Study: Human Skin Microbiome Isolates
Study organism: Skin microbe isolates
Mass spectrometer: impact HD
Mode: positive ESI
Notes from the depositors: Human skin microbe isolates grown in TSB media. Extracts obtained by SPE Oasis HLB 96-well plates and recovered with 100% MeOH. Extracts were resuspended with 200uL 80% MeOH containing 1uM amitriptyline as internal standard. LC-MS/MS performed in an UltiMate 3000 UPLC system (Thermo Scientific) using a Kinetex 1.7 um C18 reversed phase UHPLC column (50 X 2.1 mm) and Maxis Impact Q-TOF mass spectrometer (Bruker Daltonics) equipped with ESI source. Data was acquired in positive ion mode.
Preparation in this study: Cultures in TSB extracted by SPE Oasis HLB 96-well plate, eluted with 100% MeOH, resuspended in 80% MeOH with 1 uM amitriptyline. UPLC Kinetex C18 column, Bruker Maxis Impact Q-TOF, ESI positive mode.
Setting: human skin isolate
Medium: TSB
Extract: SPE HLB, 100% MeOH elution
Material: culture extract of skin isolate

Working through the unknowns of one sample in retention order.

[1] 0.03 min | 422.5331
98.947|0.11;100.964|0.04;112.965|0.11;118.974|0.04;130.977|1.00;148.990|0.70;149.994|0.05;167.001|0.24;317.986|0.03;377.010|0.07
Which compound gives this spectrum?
Likely inorganic or metal-containing ion. Confidence 0.80.

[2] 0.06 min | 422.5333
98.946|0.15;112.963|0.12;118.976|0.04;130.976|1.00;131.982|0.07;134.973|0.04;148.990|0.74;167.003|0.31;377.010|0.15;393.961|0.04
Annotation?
Likely inorganic or metal-containing ion. Confidence 0.80.

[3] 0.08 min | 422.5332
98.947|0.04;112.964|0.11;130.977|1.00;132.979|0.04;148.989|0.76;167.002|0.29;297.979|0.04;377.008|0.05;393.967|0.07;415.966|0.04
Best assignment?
Likely inorganic or metal-containing ion. Confidence 0.80.

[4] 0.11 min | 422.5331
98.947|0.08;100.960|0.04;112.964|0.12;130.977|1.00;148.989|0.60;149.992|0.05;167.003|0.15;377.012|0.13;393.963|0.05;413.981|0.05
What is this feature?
Likely inorganic or metal-containing ion. Confidence 0.80.

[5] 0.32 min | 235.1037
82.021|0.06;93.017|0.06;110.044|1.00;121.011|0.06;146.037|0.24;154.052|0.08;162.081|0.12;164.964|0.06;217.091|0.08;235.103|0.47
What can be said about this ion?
Candidate ion formulas, none certain: C7H15N4O5+ 0.14.

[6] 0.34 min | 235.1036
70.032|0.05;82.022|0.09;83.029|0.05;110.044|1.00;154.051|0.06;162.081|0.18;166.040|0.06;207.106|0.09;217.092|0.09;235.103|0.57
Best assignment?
Candidate ion formulas, none certain: C7H15N4O5+ 0.16.

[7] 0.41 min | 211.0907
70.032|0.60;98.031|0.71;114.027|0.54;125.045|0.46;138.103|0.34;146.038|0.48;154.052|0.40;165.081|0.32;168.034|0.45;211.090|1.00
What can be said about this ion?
Fragments with one fitting formula: 138.103 C7H12N3+.

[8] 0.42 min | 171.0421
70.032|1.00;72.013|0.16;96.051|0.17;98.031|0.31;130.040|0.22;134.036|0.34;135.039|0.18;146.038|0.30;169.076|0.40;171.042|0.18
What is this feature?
Fragments with one fitting formula: 130.040 C7H4N3+.

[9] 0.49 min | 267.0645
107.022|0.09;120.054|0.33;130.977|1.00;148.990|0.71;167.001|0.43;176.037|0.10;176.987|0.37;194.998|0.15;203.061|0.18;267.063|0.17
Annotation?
Candidate ion formulas, none certain: C10H12N4O3P+ 0.09.

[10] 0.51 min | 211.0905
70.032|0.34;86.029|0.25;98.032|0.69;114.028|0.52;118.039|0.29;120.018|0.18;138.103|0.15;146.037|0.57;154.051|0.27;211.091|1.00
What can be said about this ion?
No confident match or formula.

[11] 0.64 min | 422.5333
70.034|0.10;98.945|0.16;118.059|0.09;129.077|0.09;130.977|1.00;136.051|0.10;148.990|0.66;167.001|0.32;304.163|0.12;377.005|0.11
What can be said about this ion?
Likely inorganic or metal-containing ion. Confidence 0.80.

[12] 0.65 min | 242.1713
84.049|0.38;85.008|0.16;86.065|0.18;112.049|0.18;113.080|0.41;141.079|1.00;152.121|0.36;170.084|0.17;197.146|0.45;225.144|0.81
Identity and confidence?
Neutral losses: NH3 to 225.144.

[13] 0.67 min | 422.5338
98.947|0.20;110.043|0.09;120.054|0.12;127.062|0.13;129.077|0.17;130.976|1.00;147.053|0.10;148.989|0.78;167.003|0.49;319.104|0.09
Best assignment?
Likely inorganic or metal-containing ion. Confidence 0.80.

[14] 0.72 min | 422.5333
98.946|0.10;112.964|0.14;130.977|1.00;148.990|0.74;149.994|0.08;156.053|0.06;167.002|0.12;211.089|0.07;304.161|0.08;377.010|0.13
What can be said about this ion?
Likely inorganic or metal-containing ion. Confidence 0.80.

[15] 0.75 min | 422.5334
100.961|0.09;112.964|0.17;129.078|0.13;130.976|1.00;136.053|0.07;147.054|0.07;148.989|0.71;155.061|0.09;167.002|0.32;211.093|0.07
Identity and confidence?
Likely inorganic or metal-containing ion. Confidence 0.80.
